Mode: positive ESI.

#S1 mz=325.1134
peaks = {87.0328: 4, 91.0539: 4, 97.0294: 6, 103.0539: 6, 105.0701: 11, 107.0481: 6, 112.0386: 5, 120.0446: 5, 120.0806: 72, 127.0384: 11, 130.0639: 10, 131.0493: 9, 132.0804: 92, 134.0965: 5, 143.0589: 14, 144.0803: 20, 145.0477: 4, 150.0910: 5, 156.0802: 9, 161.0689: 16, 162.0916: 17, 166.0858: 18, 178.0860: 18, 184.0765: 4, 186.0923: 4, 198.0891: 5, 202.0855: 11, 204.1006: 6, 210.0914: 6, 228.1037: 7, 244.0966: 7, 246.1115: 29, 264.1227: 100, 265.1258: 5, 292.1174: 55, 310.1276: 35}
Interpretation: Low-mass fragments fit 156.0802 C11H10N+, 127.0384 C6H7O3+, 120.0806 C8H10N+, 105.0701 C8H9+, 103.0539 C8H7+. Possible markers: 120.0806 (phenylalanine immonium). No formula scored well. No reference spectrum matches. Retention 28 s.

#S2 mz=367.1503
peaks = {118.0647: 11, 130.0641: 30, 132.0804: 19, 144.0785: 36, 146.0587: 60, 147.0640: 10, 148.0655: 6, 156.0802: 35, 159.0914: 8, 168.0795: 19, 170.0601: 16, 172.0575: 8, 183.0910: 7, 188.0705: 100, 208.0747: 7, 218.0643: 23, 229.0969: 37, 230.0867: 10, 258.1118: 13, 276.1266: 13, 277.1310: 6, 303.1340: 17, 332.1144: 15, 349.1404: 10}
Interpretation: [M+H]+ of C17H22N2O7, probably 1-beta-D-Glucopyranosyl-L-tryptophan, NC(Cc1cn(C2OC(CO)C(O)C(O)C2O)c2ccccc12)C(=O)O. Retention 50 s.
Structure candidates for C17H22N2O7 [M+H]+, most likely first: 70% 1-beta-D-Glucopyranosyl-L-tryptophan, NC(Cc1cn(C2OC(CO)C(O)C(O)C2O)c2ccccc12)C(=O)O; 9% Tryptophan 2-C-mannoside, NC(Cc1c(C2OC(CO)C(O)C(O)C2O)[nH]c2ccccc12)C(=O)O; 21% not listed
Annotated peaks: 118.0647: C8H8N+; 130.0641: C9H8N+ indolylmethyl (quinolinium); 132.0804: C9H10N+; 146.0587: C9H8NO+; 156.0802: C11H10N+; 159.0914: C10H11N2+ tryptophan immonium; 168.0795: C12H10N+; 170.0601: C11H8NO+; 183.0910: C12H11N2+; 188.0705: C11H10NO2+; 208.0747: C14H10NO+; 229.0969: C13H13N2O2+; 258.1118: C15H16NO3+; 303.1340: C16H19N2O4+ (loss of CH2O2 + H2O)

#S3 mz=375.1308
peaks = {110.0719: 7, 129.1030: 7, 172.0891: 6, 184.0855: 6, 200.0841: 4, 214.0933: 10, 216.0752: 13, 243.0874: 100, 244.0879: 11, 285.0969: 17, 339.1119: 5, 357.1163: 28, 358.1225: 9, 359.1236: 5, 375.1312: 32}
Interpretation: C17H19N4O6+; most likely C17H18N4O6 as [M+H]+. No structure assigned. A better scan would help confirm this. Retention 174 s.
Structure candidates for C17H18N4O6 [M+H]+, most likely first: 16% Vitamin B2 aldehyde, Cc1cc2nc3c(=O)[nH]c(=O)nc-3n(CC(O)C(O)C(O)C=O)c2cc1C; 5% 1-(a-ribofuranosyl)-lumichrome, Cc1cc2nc3c(=O)[nH]c(=O)n(C4OC(CO)C(O)C4O)c3nc2cc1C; 3% Cc1cc2nc3c(=O)[nH]c(=O)nc-3n(CC3OC(O)C(O)C3O)c2cc1C; 76% not listed
Annotated peaks: 110.0719: C5H8N3+; 184.0855: C11H10N3+; 214.0933: C9H14N2O4+•; 243.0874: C12H11N4O2+; 285.0969: C14H13N4O3+ (loss of C3H6O3); 375.1312: precursor

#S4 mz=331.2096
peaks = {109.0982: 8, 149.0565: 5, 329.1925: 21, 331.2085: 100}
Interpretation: Ion formula probably C15H32NaO6+. Retention 228 s.

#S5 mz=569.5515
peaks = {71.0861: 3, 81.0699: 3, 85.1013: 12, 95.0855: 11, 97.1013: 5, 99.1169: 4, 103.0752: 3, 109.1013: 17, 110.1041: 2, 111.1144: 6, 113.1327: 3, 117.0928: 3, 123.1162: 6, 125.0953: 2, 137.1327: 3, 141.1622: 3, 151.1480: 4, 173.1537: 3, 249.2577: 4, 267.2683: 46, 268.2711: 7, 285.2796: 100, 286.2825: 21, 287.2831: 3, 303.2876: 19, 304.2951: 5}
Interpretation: The ion is C36H73O4+. Retention 543 s.

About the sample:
Organism: Mus musculus
Instrument: impact
Method: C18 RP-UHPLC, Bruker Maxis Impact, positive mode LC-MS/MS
